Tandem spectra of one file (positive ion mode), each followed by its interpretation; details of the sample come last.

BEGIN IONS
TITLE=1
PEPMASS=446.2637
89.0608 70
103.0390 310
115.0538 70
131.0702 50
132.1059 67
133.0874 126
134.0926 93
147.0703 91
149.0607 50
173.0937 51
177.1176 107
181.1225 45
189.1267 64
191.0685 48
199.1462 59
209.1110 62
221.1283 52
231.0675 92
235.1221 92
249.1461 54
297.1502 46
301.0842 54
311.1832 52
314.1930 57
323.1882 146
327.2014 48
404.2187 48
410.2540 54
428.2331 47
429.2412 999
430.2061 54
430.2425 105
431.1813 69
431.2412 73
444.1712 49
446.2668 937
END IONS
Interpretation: Tentative composition C24H36N3O5+. Confidence 0.60. Elutes at 156 s.
Assigned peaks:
  446.2668 = precursor
  429.2412 = C24H33N2O5+
  404.2187 = C21H30N3O5+
  235.1221 = C16H15N2+
  221.1283 = C12H17N2O2+
  199.1462 = C15H19+
  189.1267 = C13H17O+
  181.1225 = C11H17O2+
  149.0607 = C9H9O2+
  134.0926 = C4H12N3O2+
  131.0702 = C6H11O3+
  115.0538 = C9H7+
  103.0390 = C4H7O3+

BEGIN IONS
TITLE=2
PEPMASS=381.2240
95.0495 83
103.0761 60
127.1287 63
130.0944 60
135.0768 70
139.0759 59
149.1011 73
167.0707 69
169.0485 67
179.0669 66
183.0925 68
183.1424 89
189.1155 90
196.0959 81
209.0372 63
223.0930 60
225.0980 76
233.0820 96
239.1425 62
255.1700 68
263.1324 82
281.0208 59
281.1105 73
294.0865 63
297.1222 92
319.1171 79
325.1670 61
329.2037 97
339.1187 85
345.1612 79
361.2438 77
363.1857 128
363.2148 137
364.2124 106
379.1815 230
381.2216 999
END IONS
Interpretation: Losses from the precursor: H2O to 363.2148. Fragments with one fitting formula: 103.0761 C5H11O2+. No confident formula. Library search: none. Elutes at 205 s.

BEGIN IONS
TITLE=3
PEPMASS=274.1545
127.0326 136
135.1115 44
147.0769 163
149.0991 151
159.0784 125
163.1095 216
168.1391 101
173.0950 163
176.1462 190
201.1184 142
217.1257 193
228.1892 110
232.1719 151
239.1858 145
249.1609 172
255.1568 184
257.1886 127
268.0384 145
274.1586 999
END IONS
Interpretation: Fragments with one fitting formula: 168.1391 C10H18NO+, 135.1115 C5H15N2O2+. No confident formula. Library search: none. Elutes at 207 s.

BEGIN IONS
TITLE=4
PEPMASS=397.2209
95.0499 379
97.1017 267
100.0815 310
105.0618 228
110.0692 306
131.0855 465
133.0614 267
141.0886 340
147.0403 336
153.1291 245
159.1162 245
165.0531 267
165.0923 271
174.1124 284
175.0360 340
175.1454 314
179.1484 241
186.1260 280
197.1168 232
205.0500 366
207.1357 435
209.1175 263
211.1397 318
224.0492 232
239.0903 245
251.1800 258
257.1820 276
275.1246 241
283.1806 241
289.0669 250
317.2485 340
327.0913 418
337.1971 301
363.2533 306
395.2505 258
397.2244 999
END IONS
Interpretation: Tentative composition C21H33O7+. Possibly formed in the source. Much of the strong signal is not assigned to this ion. Elutes at 259 s.

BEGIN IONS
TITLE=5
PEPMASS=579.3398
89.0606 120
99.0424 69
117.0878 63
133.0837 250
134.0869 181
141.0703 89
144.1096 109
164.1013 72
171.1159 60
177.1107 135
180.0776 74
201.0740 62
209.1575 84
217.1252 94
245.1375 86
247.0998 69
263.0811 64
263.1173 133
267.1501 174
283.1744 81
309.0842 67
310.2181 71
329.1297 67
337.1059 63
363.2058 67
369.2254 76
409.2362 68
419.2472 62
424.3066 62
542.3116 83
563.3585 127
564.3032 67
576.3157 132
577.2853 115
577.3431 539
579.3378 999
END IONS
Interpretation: Fragments with one fitting formula: 141.0703 C11H9+, 89.0606 C4H9O2+. Possible markers: 89.0606 (polyethylene glycol unit). No confident formula. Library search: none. Elutes at 263 s.

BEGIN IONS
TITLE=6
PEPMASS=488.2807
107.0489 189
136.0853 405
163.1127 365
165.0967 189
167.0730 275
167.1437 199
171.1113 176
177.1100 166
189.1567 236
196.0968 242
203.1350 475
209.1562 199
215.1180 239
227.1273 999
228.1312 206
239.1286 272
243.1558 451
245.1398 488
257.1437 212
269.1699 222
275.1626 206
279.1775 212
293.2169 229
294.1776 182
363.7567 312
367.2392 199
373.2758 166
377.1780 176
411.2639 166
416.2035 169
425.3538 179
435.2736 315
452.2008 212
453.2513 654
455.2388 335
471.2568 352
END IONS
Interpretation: Losses from the precursor: NH3 to 471.2568. Fragments with one fitting formula: 167.1437 C11H19O+, 163.1127 C11H15O+. No confident formula. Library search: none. Elutes at 282 s.

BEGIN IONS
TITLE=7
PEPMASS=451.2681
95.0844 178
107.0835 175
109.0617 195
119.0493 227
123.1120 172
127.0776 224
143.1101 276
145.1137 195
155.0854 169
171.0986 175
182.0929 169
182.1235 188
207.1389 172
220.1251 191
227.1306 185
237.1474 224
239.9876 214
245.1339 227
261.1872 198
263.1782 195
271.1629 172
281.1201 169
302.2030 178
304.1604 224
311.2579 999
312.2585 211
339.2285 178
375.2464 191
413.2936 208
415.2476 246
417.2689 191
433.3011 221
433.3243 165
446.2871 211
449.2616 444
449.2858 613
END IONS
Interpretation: Losses from the precursor: 2 H2O to 415.2476. Fragments with one fitting formula: 155.0854 C12H11+. No confident formula. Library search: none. Elutes at 321 s.

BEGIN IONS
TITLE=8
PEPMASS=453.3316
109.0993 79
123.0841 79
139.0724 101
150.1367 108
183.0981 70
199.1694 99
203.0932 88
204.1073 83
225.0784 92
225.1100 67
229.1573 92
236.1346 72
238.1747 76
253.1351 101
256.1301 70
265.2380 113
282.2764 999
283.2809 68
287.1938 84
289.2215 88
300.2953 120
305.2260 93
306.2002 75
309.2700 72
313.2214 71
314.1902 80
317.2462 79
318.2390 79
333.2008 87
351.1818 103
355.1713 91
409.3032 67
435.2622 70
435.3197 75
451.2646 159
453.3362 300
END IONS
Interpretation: Tentative composition C30H45O3+. A better scan would help confirm this. Much of the strong signal is not assigned to this ion. Elutes at 337 s.

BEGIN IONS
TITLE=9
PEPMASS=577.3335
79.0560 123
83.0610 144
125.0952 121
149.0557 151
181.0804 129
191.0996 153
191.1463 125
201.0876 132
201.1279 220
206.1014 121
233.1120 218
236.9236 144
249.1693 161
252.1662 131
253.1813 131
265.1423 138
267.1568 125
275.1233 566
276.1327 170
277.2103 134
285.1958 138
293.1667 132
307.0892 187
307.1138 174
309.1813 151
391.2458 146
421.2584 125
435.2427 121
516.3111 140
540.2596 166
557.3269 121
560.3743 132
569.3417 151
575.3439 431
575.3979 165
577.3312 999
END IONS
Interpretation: Losses from the precursor: HF to 557.3269. Fragments with one fitting formula: 83.0610 C4H7N2+. No confident formula. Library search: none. Elutes at 350 s.

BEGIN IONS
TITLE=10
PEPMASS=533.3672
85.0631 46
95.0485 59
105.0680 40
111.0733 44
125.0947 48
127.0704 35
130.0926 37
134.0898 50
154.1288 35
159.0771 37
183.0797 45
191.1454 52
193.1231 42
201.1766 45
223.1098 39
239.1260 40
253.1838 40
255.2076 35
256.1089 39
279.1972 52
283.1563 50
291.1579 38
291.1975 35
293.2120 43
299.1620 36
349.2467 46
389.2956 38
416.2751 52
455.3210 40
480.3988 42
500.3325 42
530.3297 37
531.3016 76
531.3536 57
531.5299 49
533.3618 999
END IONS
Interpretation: Tentative composition C26H54NaO9+. This ion alone may not settle the call. Elutes at 360 s.

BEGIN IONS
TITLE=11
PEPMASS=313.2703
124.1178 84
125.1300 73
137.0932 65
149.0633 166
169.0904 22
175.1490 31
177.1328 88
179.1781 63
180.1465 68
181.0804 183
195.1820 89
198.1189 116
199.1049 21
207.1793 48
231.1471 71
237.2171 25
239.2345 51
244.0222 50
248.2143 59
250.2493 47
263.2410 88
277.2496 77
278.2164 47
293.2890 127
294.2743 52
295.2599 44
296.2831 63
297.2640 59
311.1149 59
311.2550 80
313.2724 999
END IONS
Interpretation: Tentative composition C19H37O3+. A better scan would help confirm this. Elutes at 428 s.

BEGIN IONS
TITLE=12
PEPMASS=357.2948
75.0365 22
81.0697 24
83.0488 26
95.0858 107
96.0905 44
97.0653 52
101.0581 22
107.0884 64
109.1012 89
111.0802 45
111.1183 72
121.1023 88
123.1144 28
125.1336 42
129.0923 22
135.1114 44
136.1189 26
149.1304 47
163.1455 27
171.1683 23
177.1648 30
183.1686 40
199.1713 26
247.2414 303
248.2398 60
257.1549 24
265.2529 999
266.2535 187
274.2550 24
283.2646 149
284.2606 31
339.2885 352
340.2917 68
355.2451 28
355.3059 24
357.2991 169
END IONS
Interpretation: Fragments with one fitting formula: 121.1023 C9H13+, 109.1012 C8H13+, 95.0858 C7H11+. No confident formula. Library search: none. Elutes at 442 s.

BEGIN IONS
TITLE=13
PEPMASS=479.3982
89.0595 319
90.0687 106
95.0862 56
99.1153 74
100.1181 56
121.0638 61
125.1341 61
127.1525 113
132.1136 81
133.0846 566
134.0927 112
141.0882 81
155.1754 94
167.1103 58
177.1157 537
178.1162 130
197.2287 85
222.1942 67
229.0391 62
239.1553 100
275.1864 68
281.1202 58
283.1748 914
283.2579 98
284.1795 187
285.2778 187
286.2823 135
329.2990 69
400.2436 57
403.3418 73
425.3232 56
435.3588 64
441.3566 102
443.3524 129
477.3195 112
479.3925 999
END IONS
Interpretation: Fragments with one fitting formula: 132.1136 C5H14N3O+, 95.0862 C7H11+, 89.0595 C4H9O2+. Possible markers: 89.0595 (polyethylene glycol unit). No confident formula. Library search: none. Elutes at 443 s.

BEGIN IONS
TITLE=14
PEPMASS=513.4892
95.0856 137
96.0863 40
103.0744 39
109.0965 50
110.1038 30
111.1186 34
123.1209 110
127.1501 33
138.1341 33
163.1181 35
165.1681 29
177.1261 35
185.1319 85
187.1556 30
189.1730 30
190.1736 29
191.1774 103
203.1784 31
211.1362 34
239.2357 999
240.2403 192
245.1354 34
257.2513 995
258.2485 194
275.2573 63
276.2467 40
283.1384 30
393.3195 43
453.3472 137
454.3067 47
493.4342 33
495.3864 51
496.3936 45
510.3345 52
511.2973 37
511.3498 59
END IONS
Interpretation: Ion formula C32H65O4+; adduct and structure open. A better scan would help confirm this. Much of the strong signal is not assigned to this ion. Elutes at 459 s.

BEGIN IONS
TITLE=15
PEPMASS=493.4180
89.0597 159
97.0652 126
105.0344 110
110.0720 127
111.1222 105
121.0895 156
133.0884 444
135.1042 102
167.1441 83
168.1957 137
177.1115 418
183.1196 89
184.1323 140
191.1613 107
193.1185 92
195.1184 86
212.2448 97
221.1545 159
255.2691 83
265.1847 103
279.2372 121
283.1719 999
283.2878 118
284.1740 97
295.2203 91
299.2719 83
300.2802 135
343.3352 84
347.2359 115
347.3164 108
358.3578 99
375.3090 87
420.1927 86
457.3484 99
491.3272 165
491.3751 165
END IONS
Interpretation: Fragments with one fitting formula: 167.1441 C11H19O+, 89.0597 C4H9O2+. Possible markers: 89.0597 (polyethylene glycol unit). No confident formula. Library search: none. Elutes at 463 s.

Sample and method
Organism or sample type: Homo sapiens
Acquired on: maXis
Preparation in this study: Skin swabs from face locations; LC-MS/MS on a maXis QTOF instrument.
Sample metadata: time: day 1, 4 hours after first use; treatment: Colgate facial cleanser; material: facial skin swab
Title: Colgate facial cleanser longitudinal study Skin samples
Keywords: Facial cleanser, skin, temporal
MassIVE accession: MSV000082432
